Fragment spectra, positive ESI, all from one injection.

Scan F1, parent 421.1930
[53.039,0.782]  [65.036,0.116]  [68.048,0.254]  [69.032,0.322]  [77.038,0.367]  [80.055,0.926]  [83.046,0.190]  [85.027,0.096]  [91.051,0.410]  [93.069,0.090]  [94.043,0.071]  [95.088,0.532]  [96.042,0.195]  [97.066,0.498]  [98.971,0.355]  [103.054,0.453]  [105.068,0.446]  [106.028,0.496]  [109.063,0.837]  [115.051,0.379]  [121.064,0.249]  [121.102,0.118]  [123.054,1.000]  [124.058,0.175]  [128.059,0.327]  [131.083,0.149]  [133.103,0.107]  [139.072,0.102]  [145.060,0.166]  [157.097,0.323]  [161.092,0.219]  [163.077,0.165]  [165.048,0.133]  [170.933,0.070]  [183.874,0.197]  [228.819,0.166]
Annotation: By mass alone: 53.039 C4H5+. Formula: undetermined. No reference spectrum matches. RT = 33 s

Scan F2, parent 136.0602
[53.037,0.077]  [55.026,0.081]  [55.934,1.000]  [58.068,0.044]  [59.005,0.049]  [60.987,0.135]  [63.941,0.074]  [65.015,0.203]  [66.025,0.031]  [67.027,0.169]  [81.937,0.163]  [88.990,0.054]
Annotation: Composition C5H6N5+; not identified further. This scan alone may not settle the call. Some main peaks are unassigned, so the spectrum may be mixed. RT = 33 s

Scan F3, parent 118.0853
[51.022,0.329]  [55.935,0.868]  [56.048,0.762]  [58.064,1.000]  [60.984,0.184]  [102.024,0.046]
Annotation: Composition C5H12NO2+; not identified further. This scan alone may not settle the call. Some main peaks are unassigned, so the spectrum may be mixed. RT = 37 s

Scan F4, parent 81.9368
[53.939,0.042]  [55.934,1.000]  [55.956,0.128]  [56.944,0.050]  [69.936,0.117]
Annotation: Reads as inorganic or metal-containing ion. Estimated probability 0.80. RT = 38 s

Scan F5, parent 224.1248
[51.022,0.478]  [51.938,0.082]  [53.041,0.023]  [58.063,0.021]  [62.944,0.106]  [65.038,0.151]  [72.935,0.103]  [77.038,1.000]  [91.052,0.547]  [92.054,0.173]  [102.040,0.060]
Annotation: Ion formula probably C12H18NO3+. This scan alone may not settle the call. Estimated probability 0.55. RT = 15 s.
Assigned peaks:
  91.052 C7H7+
  77.038 C6H5+
  65.038 C5H5+
  51.022 C4H3+

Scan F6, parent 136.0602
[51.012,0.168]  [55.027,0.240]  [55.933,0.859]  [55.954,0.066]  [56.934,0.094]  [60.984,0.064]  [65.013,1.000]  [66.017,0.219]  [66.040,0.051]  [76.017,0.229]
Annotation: Ion formula probably C5H6N5+. Some main peaks are unassigned, so the spectrum may be mixed. RT = 32 s

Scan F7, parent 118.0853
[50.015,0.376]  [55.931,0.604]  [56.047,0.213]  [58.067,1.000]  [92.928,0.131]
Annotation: Ion formula probably C5H12NO2+. Some main peaks are unassigned, so the spectrum may be mixed. RT = 28 s

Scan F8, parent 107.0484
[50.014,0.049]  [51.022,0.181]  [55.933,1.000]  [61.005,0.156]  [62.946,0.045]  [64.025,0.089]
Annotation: Composition C7H7O+; not identified further. This scan alone may not settle the call. Some main peaks are unassigned, so the spectrum may be mixed. RT = 49 s

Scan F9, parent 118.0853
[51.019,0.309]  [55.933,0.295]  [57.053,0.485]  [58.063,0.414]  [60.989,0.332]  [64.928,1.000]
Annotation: Composition C5H12NO2+; not identified further. This scan alone may not settle the call. Some main peaks are unassigned, so the spectrum may be mixed. RT = 5 s

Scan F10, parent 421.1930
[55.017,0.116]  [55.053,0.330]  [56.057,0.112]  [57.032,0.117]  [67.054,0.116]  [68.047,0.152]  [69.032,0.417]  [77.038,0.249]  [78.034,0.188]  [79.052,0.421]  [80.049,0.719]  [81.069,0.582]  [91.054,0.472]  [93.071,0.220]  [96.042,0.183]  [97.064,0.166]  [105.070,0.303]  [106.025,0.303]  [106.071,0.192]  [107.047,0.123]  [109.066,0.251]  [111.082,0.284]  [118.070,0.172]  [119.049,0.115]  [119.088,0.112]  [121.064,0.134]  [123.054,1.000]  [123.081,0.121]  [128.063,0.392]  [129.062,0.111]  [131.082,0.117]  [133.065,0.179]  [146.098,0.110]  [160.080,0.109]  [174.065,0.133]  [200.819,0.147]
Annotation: By mass alone: 111.082 C7H11O+, 105.070 C8H9+, 78.034 C5H4N+, 57.032 C3H5O+, 55.053 C4H7+, 55.017 C3H3O+. Formula: undetermined. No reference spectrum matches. RT = 24 s

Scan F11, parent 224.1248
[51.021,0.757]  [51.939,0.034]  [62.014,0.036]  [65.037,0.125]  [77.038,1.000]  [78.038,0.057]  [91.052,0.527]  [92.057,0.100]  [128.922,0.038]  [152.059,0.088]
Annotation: Ion formula probably C12H18NO3+. This scan alone may not settle the call. Estimated probability 0.78. RT = 16 s.
Assigned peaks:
  91.052 C7H7+
  77.038 C6H5+
  65.037 C5H5+
  51.021 C4H3+

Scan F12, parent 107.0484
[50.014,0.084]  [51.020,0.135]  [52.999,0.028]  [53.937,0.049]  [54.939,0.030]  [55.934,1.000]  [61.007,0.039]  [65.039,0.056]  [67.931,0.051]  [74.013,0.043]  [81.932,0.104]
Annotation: Composition C7H7O+; not identified further. This scan alone may not settle the call. Some main peaks are unassigned, so the spectrum may be mixed. RT = 45 s

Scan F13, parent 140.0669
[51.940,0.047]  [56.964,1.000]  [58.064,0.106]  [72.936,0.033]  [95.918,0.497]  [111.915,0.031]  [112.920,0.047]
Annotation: Composition C5H11NNaO2+; not identified further. Another ion of the same compound would help confirm this. Some main peaks are unassigned, so the spectrum may be mixed. RT = 20 s

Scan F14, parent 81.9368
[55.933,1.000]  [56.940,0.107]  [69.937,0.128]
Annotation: Reads as inorganic or metal-containing ion. Estimated probability 0.80. RT = 4 s

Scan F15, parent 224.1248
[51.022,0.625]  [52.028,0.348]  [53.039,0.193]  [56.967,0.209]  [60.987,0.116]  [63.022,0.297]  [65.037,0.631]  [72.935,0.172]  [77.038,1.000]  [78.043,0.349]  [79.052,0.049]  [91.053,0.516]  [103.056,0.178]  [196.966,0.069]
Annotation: Ion formula probably C12H18NO3+. This scan alone may not settle the call. Estimated probability 0.84. RT = 43 s.
Assigned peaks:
  91.053 C7H7+
  77.038 C6H5+
  65.037 C5H5+
  63.022 C5H3+
  53.039 C4H5+
  51.022 C4H3+

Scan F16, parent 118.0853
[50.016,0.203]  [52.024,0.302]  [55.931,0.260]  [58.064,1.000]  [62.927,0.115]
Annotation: Ion formula probably C5H12NO2+. Estimated probability 0.89. RT = 54 s.
Assigned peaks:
  58.064 C3H8N+

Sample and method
Sample origin: Antarctic bacteria
Instrument: Agilent QTOF
Sample metadata: medium: ES
Project: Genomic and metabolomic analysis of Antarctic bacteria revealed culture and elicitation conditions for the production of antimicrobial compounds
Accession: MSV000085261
